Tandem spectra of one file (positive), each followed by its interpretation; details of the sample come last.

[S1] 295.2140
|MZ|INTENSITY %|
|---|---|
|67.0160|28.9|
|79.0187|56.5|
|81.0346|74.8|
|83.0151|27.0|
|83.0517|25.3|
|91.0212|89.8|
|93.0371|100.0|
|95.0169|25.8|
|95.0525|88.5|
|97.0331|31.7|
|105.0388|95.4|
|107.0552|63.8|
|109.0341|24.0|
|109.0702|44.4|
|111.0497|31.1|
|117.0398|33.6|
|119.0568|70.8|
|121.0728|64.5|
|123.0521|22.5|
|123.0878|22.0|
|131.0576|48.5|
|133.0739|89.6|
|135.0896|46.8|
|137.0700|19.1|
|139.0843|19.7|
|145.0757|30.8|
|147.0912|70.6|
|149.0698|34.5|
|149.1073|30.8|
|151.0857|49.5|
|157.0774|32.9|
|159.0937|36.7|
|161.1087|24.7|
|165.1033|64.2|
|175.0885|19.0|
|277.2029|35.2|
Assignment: Small ions: 147.0912 C9H11N2+, 81.0346 C5H5O+, 79.0187 C5H3O+. No formula scored well. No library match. It comes off at 256 s.

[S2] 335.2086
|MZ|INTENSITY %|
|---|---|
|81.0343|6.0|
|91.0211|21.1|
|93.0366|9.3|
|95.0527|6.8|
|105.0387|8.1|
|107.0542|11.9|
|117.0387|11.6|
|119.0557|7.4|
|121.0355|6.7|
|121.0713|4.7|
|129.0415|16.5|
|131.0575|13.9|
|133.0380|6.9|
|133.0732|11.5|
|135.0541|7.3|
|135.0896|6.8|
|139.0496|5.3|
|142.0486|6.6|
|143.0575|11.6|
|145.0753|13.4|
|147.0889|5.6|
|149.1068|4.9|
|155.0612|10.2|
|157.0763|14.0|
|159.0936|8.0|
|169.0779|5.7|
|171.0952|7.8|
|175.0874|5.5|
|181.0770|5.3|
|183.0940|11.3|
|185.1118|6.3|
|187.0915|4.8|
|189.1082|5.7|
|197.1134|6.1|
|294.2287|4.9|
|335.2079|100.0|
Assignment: Small ions: 149.1068 C9H13N2+, 81.0343 C5H5O+. No formula scored well. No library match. It comes off at 257 s.

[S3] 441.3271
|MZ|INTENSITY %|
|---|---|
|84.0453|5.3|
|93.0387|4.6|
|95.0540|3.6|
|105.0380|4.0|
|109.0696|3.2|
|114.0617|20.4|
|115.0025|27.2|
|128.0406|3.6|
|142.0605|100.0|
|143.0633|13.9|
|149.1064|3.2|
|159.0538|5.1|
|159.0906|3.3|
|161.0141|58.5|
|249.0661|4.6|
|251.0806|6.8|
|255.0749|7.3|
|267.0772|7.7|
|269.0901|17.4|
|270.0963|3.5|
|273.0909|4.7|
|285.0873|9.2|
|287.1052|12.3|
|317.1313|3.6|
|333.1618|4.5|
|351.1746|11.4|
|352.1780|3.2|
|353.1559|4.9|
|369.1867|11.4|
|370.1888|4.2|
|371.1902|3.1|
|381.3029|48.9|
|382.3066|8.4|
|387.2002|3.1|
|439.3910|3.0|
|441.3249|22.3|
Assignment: Neutral losses: C2H4O2 to 381.3029. Small ions: 115.0025 C4H3O4+, 84.0453 C4H6NO+. No formula scored well. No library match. It comes off at 262 s.

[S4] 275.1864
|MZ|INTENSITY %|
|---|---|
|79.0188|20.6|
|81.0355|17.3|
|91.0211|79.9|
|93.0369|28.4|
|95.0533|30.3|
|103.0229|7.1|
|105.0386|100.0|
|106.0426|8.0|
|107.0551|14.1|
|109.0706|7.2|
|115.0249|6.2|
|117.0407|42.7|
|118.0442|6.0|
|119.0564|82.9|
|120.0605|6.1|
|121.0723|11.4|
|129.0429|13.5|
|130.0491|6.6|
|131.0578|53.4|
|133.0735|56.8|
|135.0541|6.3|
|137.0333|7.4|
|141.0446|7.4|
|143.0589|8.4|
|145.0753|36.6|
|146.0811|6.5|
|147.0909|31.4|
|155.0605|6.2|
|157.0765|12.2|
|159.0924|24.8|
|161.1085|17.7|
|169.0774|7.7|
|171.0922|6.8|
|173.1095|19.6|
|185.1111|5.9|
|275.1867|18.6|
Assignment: No formula scored well. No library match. It comes off at 266 s.

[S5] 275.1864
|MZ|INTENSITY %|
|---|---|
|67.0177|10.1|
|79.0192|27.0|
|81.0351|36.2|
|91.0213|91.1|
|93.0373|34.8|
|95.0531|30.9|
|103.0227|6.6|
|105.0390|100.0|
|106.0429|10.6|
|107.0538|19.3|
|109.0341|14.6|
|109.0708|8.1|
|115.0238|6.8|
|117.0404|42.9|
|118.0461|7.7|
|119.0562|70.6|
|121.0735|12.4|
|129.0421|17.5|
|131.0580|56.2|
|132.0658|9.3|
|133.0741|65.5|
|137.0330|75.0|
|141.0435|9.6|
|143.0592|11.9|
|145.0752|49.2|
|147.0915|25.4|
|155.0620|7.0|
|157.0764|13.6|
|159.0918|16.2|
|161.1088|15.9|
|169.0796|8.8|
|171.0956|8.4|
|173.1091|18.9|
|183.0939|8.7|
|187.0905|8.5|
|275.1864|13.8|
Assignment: No formula scored well. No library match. It comes off at 267 s.

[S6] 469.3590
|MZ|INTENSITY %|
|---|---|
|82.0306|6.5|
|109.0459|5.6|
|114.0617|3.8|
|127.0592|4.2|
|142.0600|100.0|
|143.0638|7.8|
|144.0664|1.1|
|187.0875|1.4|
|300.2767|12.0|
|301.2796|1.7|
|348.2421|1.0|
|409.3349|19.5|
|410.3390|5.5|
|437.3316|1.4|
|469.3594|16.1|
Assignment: Neutral losses: C2H4O2 to 409.3349. Small ions: 142.0600 C5H8N3O2+. No formula scored well. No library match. It comes off at 273 s.

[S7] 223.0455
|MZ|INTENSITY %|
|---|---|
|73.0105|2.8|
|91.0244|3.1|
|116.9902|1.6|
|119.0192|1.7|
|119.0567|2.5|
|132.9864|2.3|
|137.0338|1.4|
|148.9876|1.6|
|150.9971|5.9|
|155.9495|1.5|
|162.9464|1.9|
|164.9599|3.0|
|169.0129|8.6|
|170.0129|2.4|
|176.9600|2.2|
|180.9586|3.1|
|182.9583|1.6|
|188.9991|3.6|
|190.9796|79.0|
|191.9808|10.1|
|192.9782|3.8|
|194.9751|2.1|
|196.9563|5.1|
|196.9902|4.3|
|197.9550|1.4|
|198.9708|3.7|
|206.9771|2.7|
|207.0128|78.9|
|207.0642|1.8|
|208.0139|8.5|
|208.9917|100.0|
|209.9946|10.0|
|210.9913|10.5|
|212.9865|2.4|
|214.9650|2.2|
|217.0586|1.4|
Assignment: Reads as inorganic or metal-containing ion. A better scan would help confirm this. It comes off at 274 s.

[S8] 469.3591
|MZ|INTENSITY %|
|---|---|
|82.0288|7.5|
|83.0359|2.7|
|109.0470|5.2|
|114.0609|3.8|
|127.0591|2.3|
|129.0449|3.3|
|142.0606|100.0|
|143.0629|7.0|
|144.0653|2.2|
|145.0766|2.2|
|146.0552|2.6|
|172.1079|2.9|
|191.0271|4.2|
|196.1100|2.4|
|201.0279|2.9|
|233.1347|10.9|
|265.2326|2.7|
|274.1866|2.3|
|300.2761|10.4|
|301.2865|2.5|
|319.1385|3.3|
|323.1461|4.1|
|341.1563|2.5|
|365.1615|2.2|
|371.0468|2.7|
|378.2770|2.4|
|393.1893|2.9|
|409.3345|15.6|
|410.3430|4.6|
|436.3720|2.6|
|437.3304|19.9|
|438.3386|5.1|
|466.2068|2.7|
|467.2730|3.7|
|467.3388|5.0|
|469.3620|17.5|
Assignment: Neutral losses: CH4O to 437.3304, C2H4O2 to 409.3345. Small ions: 82.0288 C4H4NO+. No formula scored well. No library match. It comes off at 274 s.

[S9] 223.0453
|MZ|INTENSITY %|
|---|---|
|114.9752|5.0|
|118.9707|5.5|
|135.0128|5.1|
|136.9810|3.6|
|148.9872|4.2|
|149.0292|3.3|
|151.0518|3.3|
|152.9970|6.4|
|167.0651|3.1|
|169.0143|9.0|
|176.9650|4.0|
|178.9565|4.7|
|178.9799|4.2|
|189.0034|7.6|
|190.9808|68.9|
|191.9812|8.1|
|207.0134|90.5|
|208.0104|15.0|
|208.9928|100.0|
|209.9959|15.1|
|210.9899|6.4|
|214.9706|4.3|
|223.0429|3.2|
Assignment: Reads as inorganic or metal-containing ion. A better scan would help confirm this. It comes off at 275 s.

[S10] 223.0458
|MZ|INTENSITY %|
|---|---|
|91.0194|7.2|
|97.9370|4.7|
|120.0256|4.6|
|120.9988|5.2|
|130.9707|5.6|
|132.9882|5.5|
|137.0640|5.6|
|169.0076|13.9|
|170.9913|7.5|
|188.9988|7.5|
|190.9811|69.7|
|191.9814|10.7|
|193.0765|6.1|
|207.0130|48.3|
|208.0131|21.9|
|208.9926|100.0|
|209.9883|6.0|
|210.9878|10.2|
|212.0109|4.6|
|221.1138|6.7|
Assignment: Reads as inorganic or metal-containing ion. A better scan would help confirm this. It comes off at 278 s.

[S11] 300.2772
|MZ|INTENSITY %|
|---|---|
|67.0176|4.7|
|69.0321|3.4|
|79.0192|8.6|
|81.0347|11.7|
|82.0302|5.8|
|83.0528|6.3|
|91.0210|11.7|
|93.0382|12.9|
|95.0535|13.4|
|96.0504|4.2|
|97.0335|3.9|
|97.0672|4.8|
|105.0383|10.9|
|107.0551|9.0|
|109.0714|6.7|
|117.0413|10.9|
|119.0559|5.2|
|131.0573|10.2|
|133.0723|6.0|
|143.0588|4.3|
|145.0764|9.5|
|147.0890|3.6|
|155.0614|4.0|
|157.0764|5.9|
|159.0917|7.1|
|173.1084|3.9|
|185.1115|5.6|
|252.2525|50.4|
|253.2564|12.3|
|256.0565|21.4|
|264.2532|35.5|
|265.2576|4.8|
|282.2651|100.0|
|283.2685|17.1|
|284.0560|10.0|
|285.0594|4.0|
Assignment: Neutral losses: H2O to 282.2651, 2 H2O to 264.2532. Small ions: 81.0347 C5H5O+. No formula scored well. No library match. It comes off at 280 s.

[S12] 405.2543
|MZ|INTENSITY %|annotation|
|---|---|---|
|105.0395|2.7||
|106.0460|0.9||
|107.0562|0.7||
|107.9810|2.5||
|109.0709|0.9||
|133.0754|1.3|C8H9N2+|
|135.0516|0.7||
|143.0602|1.0|C9H7N2+|
|147.0895|0.8||
|149.0818|1.2|C7H9N4+|
|153.1145|0.9|C7H13N4+|
|173.0785|0.8||
|199.0850|0.7||
|203.0535|0.8||
|206.1099|0.7||
|219.0787|0.8||
|221.0961|1.1||
|235.1136|2.3||
|281.0867|0.8||
|291.1092|0.8|C14H11N8+|
|315.1435|1.0||
|335.1723|1.0|C17H19N8+ loss of C5H10|
|339.1478|1.1||
|339.1787|1.3||
|345.2159|0.9||
|357.1627|1.0||
|363.2067|17.3|C19H23N8+ loss of C3H6|
|364.2075|2.2||
|365.2068|0.9||
|367.1697|0.8||
|375.1825|0.8||
|385.2603|0.7||
|403.2439|2.0||
|403.2815|1.8||
|403.3319|1.9||
|405.2539|100.0|C22H29N8+ precursor|
Assignment: Ion formula probably C22H29N8+. It comes off at 282 s.

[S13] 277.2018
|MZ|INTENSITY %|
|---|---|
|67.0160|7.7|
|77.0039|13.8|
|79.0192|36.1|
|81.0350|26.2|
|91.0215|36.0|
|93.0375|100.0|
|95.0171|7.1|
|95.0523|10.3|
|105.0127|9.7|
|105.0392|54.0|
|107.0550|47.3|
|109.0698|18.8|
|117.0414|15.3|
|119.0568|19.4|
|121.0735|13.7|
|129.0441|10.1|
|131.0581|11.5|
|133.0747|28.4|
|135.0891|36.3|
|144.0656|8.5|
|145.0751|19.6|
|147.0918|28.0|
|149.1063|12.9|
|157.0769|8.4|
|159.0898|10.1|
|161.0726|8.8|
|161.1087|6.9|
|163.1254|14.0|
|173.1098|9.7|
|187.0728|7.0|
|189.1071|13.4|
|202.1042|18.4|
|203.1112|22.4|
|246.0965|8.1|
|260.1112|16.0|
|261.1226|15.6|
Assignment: No formula scored well. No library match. It comes off at 282 s.

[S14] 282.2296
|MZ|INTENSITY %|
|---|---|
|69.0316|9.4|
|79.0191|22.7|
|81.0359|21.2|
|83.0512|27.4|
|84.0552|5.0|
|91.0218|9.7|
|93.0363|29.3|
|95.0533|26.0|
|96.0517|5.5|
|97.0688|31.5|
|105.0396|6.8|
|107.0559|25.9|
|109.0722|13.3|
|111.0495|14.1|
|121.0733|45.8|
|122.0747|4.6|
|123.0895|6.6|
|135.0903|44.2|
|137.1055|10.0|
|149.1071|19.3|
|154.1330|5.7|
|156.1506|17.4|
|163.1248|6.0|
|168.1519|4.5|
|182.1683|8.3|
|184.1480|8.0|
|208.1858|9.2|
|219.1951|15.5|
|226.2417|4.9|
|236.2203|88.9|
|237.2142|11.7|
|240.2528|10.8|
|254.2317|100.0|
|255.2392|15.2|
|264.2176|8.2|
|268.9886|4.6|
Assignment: Neutral losses: CO to 254.2317, CH2O2 to 236.2203. No formula scored well. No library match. It comes off at 282 s.

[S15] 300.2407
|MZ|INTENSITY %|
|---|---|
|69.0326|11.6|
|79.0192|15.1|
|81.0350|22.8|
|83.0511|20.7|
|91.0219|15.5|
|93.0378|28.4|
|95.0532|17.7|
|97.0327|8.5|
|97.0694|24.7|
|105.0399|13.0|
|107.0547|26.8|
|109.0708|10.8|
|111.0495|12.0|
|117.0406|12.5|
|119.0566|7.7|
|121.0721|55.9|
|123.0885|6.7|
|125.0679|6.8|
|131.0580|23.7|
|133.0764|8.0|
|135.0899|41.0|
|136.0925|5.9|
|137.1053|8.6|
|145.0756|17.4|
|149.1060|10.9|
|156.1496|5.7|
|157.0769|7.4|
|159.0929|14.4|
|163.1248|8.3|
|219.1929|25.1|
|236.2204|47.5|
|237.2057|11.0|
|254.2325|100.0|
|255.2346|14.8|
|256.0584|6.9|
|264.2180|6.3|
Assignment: Neutral losses: CH2O2 to 254.2325, CH2O2 + H2O to 236.2204. Small ions: 145.0756 C9H9N2+. No formula scored well. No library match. It comes off at 285 s.

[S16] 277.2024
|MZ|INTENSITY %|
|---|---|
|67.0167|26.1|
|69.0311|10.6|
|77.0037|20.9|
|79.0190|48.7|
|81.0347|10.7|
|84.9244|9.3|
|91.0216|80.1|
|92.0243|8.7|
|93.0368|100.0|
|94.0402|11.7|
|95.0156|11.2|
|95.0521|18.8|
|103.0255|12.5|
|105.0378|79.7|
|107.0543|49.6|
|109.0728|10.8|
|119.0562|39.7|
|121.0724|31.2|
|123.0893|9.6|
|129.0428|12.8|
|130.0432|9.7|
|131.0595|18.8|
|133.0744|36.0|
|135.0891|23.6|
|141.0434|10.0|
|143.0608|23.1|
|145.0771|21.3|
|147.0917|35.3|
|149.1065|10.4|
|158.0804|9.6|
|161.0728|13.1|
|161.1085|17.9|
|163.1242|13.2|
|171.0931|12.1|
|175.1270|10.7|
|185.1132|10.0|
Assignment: No formula scored well. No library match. It comes off at 288 s.

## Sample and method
Organism or sample type: Rivulariaceae (cyanobacteria)
Acquired on: maXis
Method: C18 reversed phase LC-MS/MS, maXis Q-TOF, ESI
Extract: crude extract
Dataset: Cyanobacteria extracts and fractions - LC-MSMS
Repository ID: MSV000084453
